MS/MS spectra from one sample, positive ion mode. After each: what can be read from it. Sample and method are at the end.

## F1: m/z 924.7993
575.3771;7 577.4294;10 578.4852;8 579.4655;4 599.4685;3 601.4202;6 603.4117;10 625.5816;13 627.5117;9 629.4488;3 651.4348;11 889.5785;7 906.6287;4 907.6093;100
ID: Tentative composition C59H106NO6+. A better scan would help confirm this. Much of the strong signal is not assigned to this ion. Retention 24.3 min.

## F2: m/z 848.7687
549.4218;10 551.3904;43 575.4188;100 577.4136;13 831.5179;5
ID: Ion formula C53H102NO6+; adduct and structure open. A better scan would help confirm this. Much of the strong signal is not assigned to this ion. Retention 25.6 min.

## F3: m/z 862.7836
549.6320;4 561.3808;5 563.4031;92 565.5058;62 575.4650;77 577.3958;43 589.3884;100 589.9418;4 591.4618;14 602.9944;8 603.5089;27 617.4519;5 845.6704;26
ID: Tentative composition C54H104NO6+. A better scan would help confirm this. Much of the strong signal is not assigned to this ion. Retention 25.6 min.

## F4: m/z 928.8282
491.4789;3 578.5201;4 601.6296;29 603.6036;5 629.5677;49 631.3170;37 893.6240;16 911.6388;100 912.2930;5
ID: Tentative composition C59H110NO6+. A better scan would help confirm this. Much of the strong signal is not assigned to this ion. Retention 25.8 min.

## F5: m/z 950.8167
313.1387;4 575.7142;4 601.5149;13 [C39H69O4+] 603.4784;10 605.6513;3 629.6677;16 651.5969;22 [C41H79O5+] 653.4313;15 668.7520;4 677.4756;5 915.6338;11 933.8236;100
ID: Tentative composition C61H108NO6+. Retention 24.5 min.

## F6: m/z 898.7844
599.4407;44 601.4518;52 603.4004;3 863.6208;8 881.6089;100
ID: Tentative composition C57H104NO6+. A better scan would help confirm this. Much of the strong signal is not assigned to this ion. Retention 23.9 min.

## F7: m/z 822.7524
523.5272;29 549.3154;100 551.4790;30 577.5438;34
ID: Tentative composition C51H100NO6+. A better scan would help confirm this. Much of the strong signal is not assigned to this ion. Retention 25.1 min.

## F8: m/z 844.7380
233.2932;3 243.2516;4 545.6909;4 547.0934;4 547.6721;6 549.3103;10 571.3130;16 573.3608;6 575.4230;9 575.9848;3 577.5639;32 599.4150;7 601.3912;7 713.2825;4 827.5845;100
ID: Tentative composition C51H99NNaO6+. Another ion of the same compound would help confirm this. Much of the strong signal is not assigned to this ion. Retention 23.5 min.

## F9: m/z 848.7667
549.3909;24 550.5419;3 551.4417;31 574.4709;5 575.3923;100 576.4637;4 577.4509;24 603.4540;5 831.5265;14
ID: Tentative composition C53H102NO6+. A better scan would help confirm this. Much of the strong signal is not assigned to this ion. Retention 24.6 min.

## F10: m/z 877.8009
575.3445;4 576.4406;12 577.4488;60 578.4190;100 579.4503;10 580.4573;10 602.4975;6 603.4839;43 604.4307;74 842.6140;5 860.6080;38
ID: Tentative composition C55H106NO6+. The selected precursor is its M+1 isotope peak. Retention 25.7 min.

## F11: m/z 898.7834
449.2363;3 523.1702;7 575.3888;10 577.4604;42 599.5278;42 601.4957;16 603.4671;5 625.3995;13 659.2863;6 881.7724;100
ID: Tentative composition C57H104NO6+. A better scan would help confirm this. Much of the strong signal is not assigned to this ion. Retention 25.1 min.

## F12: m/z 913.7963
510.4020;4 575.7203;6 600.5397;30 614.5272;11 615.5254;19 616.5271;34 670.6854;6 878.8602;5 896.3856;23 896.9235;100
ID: Tentative composition C57H105N2O6+. Another ion of the same compound would help confirm this. Much of the strong signal is not assigned to this ion. Retention 24.5 min.

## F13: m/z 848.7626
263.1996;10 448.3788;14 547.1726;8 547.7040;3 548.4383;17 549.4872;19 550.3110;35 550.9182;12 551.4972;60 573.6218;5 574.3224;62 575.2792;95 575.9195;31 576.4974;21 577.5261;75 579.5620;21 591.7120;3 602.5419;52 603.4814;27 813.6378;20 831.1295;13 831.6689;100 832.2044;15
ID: Tentative composition C53H102NO6+. Much of the strong signal is not assigned to this ion. Retention 24.0 min.

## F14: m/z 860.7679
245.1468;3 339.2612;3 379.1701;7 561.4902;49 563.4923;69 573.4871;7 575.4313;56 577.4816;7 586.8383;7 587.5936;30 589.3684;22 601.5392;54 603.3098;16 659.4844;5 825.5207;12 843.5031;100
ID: Tentative composition C54H102NO6+. Much of the strong signal is not assigned to this ion. Retention 24.5 min.

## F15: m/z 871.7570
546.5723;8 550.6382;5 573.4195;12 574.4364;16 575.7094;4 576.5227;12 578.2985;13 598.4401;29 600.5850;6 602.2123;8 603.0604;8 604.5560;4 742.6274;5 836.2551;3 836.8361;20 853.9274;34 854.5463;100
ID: Tentative composition C55H100NO6+. The selected precursor is its M+1 isotope peak. Retention 23.6 min.

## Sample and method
Organism: Mus musculus
Instrument: LTQ-FT Thermo Scientific
Sample metadata: method: phospholipid positive mode LC-MS, FT-ICR; treatment: fasted, normal chow diet; material: hepatocyte lipid droplets; genotype: wild type
Dataset: MetaboLights MTBLS26 - GNPS Lipidomic analysis of lipid droplets from murine hepatocytes reveals distinct signatures for nutritional stress.
